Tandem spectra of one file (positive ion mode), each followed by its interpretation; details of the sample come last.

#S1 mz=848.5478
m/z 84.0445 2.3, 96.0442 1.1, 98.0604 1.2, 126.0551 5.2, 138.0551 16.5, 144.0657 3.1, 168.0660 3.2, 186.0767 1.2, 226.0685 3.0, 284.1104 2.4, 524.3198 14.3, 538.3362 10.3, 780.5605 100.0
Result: By mass alone: 138.0551 C7H8NO2+, 126.0551 C6H8NO2+. It comes off at 440 s.

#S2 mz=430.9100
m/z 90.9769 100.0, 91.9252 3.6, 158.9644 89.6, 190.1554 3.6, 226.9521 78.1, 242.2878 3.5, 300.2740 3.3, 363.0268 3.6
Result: Reads as inorganic or metal-containing ion. (p = 0.80). It comes off at 436 s.

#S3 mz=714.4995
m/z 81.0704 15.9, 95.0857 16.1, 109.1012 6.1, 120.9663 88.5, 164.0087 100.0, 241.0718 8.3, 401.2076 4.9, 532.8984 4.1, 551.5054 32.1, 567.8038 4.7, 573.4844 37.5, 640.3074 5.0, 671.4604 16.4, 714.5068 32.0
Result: By mass alone: 109.1012 C8H13+, 95.0857 C7H11+, 81.0704 C6H9+. It comes off at 437 s.

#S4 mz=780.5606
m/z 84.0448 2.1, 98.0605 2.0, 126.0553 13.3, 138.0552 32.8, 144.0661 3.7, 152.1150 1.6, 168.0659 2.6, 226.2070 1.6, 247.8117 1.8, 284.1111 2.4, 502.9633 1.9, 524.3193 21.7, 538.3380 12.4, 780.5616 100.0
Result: By mass alone: 168.0659 C8H10NO3+, 144.0661 C6H10NO3+, 138.0552 C7H8NO2+, 126.0553 C6H8NO2+, 98.0605 C5H8NO+, 84.0448 C4H6NO+. It comes off at 446 s.

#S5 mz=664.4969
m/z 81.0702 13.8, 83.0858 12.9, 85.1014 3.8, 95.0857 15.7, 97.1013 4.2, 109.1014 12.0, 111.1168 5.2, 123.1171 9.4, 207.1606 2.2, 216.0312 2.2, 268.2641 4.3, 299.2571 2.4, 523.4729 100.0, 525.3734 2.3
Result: By mass alone: 123.1171 C9H15+, 111.1168 C8H15+, 109.1014 C8H13+, 95.0857 C7H11+, 83.0858 C6H11+, 81.0702 C6H9+. It comes off at 437 s.

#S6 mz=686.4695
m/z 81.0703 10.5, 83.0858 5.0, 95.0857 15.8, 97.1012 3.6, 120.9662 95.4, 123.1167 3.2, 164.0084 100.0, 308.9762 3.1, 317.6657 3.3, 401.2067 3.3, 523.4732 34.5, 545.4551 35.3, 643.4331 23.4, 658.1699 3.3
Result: By mass alone: 95.0857 C7H11+, 81.0703 C6H9+. It comes off at 453 s.

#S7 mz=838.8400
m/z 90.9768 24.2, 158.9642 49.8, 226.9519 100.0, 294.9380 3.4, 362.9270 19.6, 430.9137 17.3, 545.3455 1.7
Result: Probably not a sample metabolite as such: salt cluster ion, C12O12F18Na7+. A better scan would help confirm this. (p = 0.80). It comes off at 453 s.

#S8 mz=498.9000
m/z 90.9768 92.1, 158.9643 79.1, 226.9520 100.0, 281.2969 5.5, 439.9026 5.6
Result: Probably not a sample metabolite as such: salt cluster ion, C7H3O10F6Na6+. (p = 0.96). It comes off at 453 s.

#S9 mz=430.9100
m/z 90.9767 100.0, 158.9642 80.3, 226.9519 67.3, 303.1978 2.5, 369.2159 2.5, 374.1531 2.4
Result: Reads as inorganic or metal-containing ion. (p = 0.80). It comes off at 452 s.

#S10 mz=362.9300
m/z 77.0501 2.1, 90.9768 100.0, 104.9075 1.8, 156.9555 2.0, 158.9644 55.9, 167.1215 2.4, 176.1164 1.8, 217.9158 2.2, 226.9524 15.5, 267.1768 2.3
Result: Probably not a sample metabolite as such: salt cluster ion, C2H9O10SNa6+. (p = 0.97). It comes off at 446 s.

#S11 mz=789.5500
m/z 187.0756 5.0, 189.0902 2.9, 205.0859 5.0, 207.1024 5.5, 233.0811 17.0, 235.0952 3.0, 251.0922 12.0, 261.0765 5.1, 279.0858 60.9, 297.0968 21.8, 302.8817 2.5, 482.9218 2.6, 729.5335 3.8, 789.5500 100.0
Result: Best ion formula, uncertain: C44H78NaO10+. (p = 0.60). It comes off at 443 s.
Assigned peaks: 187.0756 C12H11O2+ | 205.0859 C12H13O3+ | 207.1024 C12H15O3+ | 233.0811 C13H13O4+ | 235.0952 C11H16NaO4+ | 251.0922 C13H15O5+ | 261.0765 C14H13O5+ | 279.0858 C14H15O6+ | 297.0968 C14H17O7+ | 729.5335 C44H73O8+ (loss of H5NaO2) | 789.5500 C44H78NaO10+ (precursor)

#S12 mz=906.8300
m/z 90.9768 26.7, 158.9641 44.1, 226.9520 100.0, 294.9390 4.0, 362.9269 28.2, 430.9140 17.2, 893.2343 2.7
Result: Probably not a sample metabolite as such: salt cluster ion, C13H13O26Na14+. A better scan would help confirm this. (p = 0.64). It comes off at 452 s.

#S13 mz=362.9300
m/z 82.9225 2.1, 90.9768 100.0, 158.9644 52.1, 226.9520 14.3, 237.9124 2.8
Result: Probably not a sample metabolite as such: salt cluster ion, C2H9O10SNa6+. (p = 0.97). It comes off at 451 s.

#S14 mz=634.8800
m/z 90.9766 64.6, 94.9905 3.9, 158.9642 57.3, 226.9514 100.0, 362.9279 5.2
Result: Reads as inorganic or metal-containing ion. (p = 0.80). It comes off at 450 s.

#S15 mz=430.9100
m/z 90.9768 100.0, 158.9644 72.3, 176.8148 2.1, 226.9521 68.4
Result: Reads as inorganic or metal-containing ion. (p = 0.80). It comes off at 447 s.

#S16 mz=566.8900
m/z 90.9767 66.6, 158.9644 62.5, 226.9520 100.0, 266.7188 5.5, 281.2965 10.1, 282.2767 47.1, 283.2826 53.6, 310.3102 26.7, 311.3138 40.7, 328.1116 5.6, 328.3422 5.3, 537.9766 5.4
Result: Probably not a sample metabolite as such: salt cluster ion, C8O8F12Na5+. (p = 0.82). It comes off at 438 s.

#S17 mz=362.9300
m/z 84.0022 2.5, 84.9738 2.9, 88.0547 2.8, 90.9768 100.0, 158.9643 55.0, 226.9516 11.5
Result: Probably not a sample metabolite as such: salt cluster ion, C2H9O10SNa6+. (p = 0.97). It comes off at 439 s.

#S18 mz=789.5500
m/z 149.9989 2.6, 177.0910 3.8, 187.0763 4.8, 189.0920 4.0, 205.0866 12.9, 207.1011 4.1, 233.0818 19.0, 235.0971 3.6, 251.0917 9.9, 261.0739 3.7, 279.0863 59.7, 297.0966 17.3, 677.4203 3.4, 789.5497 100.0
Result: Best ion formula, uncertain: C44H78NaO10+. (p = 0.60). It comes off at 443 s.
Assigned peaks: 177.0910 C11H13O2+ | 187.0763 C12H11O2+ | 189.0920 C12H13O2+ | 205.0866 C12H13O3+ | 207.1011 C12H15O3+ | 233.0818 C13H13O4+ | 235.0971 C13H15O4+ | 251.0917 C13H15O5+ | 261.0739 C12H14NaO5+ | 279.0863 C14H15O6+ | 297.0966 C14H17O7+ | 789.5497 C44H78NaO10+ (precursor)

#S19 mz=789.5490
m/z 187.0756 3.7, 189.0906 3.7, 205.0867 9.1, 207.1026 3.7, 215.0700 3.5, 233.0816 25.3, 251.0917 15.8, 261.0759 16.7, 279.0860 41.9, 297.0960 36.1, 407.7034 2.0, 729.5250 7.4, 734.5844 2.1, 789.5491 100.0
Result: Best ion formula, uncertain: C44H78NaO10+. (p = 0.60). It comes off at 441 s.
Assigned peaks: 187.0756 C12H11O2+ | 189.0906 C12H13O2+ | 205.0867 C12H13O3+ | 207.1026 C12H15O3+ | 215.0700 C13H11O3+ | 233.0816 C13H13O4+ | 251.0917 C13H15O5+ | 261.0759 C14H13O5+ | 279.0860 C14H15O6+ | 789.5491 C44H78NaO10+ (precursor)

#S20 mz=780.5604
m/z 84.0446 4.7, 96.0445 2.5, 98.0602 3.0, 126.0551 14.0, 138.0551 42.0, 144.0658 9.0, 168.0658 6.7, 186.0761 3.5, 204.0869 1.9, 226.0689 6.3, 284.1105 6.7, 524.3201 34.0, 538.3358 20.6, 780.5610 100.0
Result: By mass alone: 168.0658 C8H10NO3+, 144.0658 C6H10NO3+, 138.0551 C7H8NO2+, 126.0551 C6H8NO2+, 98.0602 C5H8NO+, 96.0445 C5H6NO+, 84.0446 C4H6NO+. It comes off at 440 s.

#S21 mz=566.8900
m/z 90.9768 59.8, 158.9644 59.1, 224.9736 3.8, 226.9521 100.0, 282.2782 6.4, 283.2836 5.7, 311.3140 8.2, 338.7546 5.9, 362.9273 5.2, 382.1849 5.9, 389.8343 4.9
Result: Reads as inorganic or metal-containing ion. (p = 0.80). It comes off at 449 s.

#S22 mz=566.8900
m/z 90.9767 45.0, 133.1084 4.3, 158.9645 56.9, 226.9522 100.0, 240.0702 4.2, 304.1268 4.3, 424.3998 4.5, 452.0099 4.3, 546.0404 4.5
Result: Reads as inorganic or metal-containing ion. (p = 0.80). It comes off at 455 s.

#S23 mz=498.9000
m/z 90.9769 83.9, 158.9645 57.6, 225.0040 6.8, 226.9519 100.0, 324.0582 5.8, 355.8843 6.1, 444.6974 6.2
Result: Probably not a sample metabolite as such: salt cluster ion, C7H3O10F6Na6+. (p = 0.96). It comes off at 437 s.

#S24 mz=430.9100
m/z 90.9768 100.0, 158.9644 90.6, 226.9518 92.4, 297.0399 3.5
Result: Reads as inorganic or metal-containing ion. (p = 0.80). It comes off at 442 s.

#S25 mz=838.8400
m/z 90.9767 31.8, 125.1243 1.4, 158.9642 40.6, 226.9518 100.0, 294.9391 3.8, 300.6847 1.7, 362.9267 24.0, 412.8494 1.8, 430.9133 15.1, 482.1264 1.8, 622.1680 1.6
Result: Probably not a sample metabolite as such: salt cluster ion, C12O12F18Na7+. A better scan would help confirm this. (p = 0.79). It comes off at 452 s.

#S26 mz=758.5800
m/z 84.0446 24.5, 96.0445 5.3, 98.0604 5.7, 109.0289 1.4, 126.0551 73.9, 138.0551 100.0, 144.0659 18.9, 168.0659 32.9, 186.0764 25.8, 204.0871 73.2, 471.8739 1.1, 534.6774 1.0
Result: By mass alone: 168.0659 C8H10NO3+, 144.0659 C6H10NO3+, 138.0551 C7H8NO2+, 126.0551 C6H8NO2+, 98.0604 C5H8NO+, 96.0445 C5H6NO+, 84.0446 C4H6NO+. Often a marker: 84.0446 (glutamate or glutamine fragment); isomers are possible. It comes off at 440 s.

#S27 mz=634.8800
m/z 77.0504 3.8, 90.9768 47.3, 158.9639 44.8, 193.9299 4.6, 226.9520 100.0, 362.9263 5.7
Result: Reads as inorganic or metal-containing ion. (p = 0.80). It comes off at 438 s.

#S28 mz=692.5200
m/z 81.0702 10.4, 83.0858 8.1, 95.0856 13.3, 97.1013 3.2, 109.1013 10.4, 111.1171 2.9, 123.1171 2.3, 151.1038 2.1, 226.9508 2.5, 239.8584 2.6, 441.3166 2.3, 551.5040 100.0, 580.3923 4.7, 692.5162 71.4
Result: By mass alone: 109.1013 C8H13+, 95.0856 C7H11+, 83.0858 C6H11+, 81.0702 C6H9+. It comes off at 437 s.

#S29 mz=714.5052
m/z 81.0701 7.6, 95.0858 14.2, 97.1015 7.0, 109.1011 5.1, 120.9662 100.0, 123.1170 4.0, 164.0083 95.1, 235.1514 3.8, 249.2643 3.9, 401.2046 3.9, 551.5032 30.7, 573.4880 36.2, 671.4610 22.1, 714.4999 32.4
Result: Composition C37H74NNaO8P+; not identified further. Class: Glycerophospholipids. (p = 0.98). It comes off at 454 s.
Assigned peaks: 81.0701 C6H9+ | 95.0858 C7H11+ | 97.1015 C7H13+ | 109.1011 C8H13+ | 164.0083 C2H8NNaO4P+ | 671.4610 C35H69NaO8P+ (loss of C2H5N) | 714.4999 C37H74NNaO8P+ (precursor)

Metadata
Organism: Bacillus subtilis
Acquired on: Q Exactive
Study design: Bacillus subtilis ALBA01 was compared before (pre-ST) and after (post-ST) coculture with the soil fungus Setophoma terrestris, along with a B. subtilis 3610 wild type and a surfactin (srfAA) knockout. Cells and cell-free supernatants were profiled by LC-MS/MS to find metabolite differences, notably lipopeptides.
Sample metadata: medium: LB
Study: Bacilus subtilis fungus interaction II
MassIVE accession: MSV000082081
